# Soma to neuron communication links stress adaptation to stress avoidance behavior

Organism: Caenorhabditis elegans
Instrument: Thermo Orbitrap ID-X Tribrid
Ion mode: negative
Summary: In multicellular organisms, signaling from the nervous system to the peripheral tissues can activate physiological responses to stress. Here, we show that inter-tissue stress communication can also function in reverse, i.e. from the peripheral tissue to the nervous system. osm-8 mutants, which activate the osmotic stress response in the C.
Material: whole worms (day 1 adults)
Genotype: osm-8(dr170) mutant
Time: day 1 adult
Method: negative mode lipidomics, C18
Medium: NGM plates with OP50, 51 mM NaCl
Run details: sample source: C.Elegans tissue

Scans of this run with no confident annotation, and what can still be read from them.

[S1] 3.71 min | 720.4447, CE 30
[157.0870, 100] "C8H13O3-"
[171.1021, 31] "C9H15O3-"
[251.0974, 5]
[267.2337, 11] "C17H31O2-"
[281.2492, 44] "C18H33O2-"
[506.3264, 7] "C25H49NO7P-"
[645.9127, 5]
[646.4086, 28] "C33H61NO9P- (C3H6O2 lost)"
[659.2209, 4]
[685.6897, 5]
Annotation: Tentatively the lipid PC 26:2;O (C34H64NO9P, [M+CH3COO]-).

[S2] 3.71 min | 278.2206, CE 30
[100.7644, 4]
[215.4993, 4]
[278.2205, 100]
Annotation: Best ion formula, uncertain: C18H29O2-. What was isolated is the M+1 isotope of that ion.

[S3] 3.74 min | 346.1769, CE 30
[59.0139, 100] "C2H3O2-"
[337.9416, 17]
[346.1768, 23] "C18H24N3O4- (precursor)"
Annotation: Best ion formula, uncertain: C18H24N3O4-. This scan alone may not settle the call. The spectrum may be mixed.

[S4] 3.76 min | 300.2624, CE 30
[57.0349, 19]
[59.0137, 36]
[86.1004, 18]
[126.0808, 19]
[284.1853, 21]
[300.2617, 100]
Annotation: Best ion formula, uncertain: C18H35O3-. What was isolated is the M+1 isotope of that ion. The spectrum may be mixed.

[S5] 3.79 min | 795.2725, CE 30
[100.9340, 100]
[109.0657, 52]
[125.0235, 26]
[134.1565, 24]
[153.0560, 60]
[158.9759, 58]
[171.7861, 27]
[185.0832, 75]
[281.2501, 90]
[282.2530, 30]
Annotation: Not annotated. The spectrum may be mixed.

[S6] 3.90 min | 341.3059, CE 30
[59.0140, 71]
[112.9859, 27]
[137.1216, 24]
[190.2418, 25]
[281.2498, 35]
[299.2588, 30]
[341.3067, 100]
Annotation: The ion is C21H41O3-. The spectrum may be mixed.

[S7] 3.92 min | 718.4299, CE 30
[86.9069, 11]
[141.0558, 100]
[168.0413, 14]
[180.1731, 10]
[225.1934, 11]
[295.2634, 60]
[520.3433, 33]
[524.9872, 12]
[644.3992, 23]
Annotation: No annotation.

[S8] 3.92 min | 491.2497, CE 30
[59.0138, 15] "C2H3O2-"
[82.0100, 4]
[138.9370, 5]
[144.8596, 4]
[196.0390, 9]
[295.2644, 100] "C19H35O2- (C4H4O9 lost)"
Annotation: Best ion formula, uncertain: C23H39O11-. This ion alone may not settle the call. The spectrum may be mixed.

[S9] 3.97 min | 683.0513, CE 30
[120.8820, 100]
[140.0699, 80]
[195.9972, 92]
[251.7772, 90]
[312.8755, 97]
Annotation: Reads as inorganic or metal-containing ion. The spectrum may be mixed.

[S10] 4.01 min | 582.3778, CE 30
[92.9314, 3]
[101.0253, 4]
[109.0870, 4]
[179.1907, 4]
[208.2285, 5]
[224.0685, 9] "C7H15NO5P-"
[238.7953, 4]
[283.2643, 100] "C18H35O2-"
[293.0746, 4]
[508.3409, 55] "C25H51NO7P- (C3H6O2 lost)"
Annotation: Tentatively the lipid LPC 18:0 (C26H54NO7P, [M+CH3COO]-).

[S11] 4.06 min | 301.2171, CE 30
[51.9887, 3]
[59.0138, 23] "C2H3O2-"
[87.0086, 6]
[97.0657, 4] "C6H9O-"
[102.9152, 3]
[249.1125, 5]
[301.2171, 100] "C20H29O2- (precursor)"
Annotation: Best ion formula, uncertain: C20H29O2-.

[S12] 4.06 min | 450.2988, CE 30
[59.0140, 15] "C2H3O2-"
[61.9885, 25]
[140.0125, 12] "C2H7NO4P-"
[196.0384, 30] "C5H11NO5P-"
[253.2540, 23] "C17H33O- (C5H12NO5P lost)"
[450.2985, 100] "C22H45NO6P- (precursor)"
Annotation: The ion is C22H45NO6P-. Likely class: Glycerophospholipids. This scan alone may not settle the call.

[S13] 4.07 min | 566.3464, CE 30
[61.9885, 13]
[69.0074, 7]
[103.0399, 100] "C4H7O3-"
[283.2637, 33] "C18H35O2-"
[566.3463, 8] "C27H53NO9P- (precursor)"
Annotation: Best ion formula, uncertain: C27H53NO9P-.

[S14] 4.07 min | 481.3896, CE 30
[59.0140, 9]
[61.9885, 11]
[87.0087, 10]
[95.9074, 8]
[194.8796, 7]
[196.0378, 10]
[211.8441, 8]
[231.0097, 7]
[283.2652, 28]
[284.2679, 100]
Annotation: Not annotated. The spectrum may be mixed.

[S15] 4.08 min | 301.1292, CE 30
[59.0139, 100] "C2H3O2-"
[217.8589, 24]
[294.3008, 22]
[301.1284, 46] "C14H21O7- (precursor)"
Annotation: The ion is C14H21O7-. This scan alone may not settle the call. The spectrum may be mixed.
